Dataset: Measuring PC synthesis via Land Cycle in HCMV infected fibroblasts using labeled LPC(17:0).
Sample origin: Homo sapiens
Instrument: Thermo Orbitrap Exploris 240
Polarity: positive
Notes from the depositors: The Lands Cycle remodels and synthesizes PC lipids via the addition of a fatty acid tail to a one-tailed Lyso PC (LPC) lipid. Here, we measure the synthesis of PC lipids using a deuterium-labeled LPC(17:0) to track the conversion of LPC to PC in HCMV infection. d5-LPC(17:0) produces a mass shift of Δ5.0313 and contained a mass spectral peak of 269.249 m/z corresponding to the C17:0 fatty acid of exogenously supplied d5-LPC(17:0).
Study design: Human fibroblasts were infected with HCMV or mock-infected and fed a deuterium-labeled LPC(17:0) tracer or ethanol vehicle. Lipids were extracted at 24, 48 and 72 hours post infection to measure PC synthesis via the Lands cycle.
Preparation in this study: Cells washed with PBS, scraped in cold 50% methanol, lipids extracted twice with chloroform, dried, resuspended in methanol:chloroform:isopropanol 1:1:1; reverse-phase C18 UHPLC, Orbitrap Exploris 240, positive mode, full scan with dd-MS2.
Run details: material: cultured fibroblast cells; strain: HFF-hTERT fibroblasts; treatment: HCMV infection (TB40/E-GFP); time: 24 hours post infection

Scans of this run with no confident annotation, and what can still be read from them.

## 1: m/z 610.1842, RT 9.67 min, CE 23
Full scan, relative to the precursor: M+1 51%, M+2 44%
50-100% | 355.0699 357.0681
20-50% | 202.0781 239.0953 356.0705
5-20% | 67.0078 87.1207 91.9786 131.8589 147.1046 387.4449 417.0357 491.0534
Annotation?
Reads as siloxane background ion. A better scan would help confirm this.

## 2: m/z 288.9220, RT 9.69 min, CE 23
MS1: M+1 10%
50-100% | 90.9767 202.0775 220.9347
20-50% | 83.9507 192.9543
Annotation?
Reads as inorganic or metal-containing ion.

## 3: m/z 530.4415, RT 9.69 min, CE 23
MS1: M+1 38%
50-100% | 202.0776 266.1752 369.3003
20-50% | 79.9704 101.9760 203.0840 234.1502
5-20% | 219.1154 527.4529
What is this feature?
Main product ions: 369.3003 C22H41O4+, 266.1752 C15H24NO3+. Ion formula probably C30H60NO6+.

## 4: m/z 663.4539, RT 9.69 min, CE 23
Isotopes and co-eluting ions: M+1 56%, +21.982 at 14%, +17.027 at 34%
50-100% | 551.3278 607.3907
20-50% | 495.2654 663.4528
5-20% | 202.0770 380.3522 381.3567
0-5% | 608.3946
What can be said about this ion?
Mass differences fit C4H8 to 607.3907. Likely Tris(2,4-di-tert-butylphenyl)phosphate, CC(C)(C)c1ccc(OP(=O)(Oc2ccc(C(C)(C)C)cc2C(C)(C)C)Oc2ccc(C(C)(C)C)cc2C(C)(C)C)c(C(C)(C)C)c1 (C42H63O4P, [M+H]+). Class: Organic phosphoric acids and derivatives.
Chance of each structure for C42H63O4P [M+H]+: Tris(2,4-di-tert-butylphenyl)phosphate, CC(C)(C)c1ccc(OP(=O)(Oc2ccc(C(C)(C)C)cc2C(C)(C)C)Oc2ccc(C(C)(C)C)cc2C(C)(C)C)c(C(C)(C)C)c1, p=78%; other, p=22%

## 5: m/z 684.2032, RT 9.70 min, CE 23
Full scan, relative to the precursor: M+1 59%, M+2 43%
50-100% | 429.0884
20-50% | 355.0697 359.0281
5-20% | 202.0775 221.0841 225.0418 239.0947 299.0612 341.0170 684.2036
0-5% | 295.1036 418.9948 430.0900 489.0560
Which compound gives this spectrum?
Reads as siloxane background ion.

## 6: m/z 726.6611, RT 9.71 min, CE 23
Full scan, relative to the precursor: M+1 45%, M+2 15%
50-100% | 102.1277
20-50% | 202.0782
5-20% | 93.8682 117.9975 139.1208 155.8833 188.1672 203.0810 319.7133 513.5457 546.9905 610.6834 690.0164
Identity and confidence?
Ion formula probably C44H88NO6+. A better scan would help confirm this.

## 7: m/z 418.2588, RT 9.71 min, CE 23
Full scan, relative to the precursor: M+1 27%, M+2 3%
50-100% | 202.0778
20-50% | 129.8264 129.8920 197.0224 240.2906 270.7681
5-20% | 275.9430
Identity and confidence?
Ion formula probably C24H36NO5+.
Chance of each structure for C24H35NO5 [M+H]+: Decoquinate, CCCCCCCCCCOc1cc2c(O)c(C(=O)OCC)cnc2cc1OCC, p=30%; other, p=70%

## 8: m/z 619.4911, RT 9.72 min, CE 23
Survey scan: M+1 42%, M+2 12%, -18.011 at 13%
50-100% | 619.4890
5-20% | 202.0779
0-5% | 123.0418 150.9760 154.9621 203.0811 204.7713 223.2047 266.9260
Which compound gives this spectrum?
Ion formula probably C36H68NaO6+. A better scan would help confirm this.

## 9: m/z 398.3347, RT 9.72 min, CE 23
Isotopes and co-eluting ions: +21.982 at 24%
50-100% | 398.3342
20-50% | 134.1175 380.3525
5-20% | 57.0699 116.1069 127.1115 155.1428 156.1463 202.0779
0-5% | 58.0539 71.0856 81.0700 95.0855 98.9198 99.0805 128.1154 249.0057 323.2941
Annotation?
Composition C24H45O4+; not identified further. The selected precursor is its M+1 isotope peak.

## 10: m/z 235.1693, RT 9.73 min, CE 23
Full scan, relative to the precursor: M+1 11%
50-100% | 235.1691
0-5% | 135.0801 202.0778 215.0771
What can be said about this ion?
Ion formula probably C15H23O2+.

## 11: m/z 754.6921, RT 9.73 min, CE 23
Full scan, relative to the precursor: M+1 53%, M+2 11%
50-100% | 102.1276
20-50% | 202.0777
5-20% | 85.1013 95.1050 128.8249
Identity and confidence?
Ion formula probably C46H92NO6+.

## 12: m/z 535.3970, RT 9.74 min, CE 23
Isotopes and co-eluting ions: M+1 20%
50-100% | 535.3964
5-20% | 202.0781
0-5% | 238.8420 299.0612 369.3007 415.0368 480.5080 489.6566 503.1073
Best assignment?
Ion formula probably C30H56NaO6+. A better scan would help confirm this.

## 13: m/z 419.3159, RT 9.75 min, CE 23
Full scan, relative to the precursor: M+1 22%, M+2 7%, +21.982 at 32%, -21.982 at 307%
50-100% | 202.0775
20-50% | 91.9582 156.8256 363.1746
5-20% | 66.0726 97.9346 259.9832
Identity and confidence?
Ion formula probably C26H43O4+.

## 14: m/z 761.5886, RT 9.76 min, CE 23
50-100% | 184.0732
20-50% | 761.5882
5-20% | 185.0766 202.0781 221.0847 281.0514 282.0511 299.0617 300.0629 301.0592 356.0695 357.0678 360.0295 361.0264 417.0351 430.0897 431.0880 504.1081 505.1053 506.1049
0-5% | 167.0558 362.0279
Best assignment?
[M+H]+ of PC 34:1, C42H82NO8P. The selected precursor is its M+1 isotope peak. The spectrum may be mixed.

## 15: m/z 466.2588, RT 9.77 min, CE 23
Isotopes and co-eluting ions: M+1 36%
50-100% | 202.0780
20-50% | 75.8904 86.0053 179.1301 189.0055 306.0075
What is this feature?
Formula candidates: C28H36NO5+ (58% of fragment height). If right, neutral C28H35NO5, [M+H]+. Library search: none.

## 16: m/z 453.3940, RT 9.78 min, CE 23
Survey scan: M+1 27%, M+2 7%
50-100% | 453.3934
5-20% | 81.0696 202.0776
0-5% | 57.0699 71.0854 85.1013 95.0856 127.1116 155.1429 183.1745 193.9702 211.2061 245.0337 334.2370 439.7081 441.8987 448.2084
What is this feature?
Assigned ions: 211.2061 C14H27O+, 155.1429 C10H19O+, 127.1116 C8H15O+, 95.0856 C7H11+, 81.0696 C6H9+, 57.0699 C4H9+. Ion formula probably C28H53O4+. Possibly formed in the source.

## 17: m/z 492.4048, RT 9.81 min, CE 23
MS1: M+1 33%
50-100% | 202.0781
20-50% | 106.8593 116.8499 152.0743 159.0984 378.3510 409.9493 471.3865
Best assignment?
Ion formula probably C30H54NO4+. Much of the strong signal is not assigned to this ion.

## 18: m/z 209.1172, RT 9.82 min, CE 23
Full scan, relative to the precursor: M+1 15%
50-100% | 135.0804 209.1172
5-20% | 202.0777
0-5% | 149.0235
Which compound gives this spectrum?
Likely formula C12H16O3 ([M+H]+, ion C12H17O3+).

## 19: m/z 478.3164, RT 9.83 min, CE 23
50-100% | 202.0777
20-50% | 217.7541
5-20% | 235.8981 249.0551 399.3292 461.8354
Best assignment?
Ion formula probably C27H44NO6+. A better scan would help confirm this. The spectrum may be mixed.

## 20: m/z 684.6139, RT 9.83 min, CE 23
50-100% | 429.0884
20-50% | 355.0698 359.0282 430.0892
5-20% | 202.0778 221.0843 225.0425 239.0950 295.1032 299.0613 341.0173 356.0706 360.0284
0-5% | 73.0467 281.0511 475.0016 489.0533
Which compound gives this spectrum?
Reads as siloxane background ion. The spectrum may be mixed.

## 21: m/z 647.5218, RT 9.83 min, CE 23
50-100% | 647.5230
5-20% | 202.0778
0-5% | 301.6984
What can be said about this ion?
Composition C38H72NaO6+; not identified further. This ion alone may not settle the call. The spectrum may be mixed.

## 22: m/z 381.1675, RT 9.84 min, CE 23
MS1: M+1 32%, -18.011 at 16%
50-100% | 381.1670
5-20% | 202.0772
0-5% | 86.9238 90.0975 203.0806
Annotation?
Ion formula probably C21H26NaO5+. This ion alone may not settle the call.
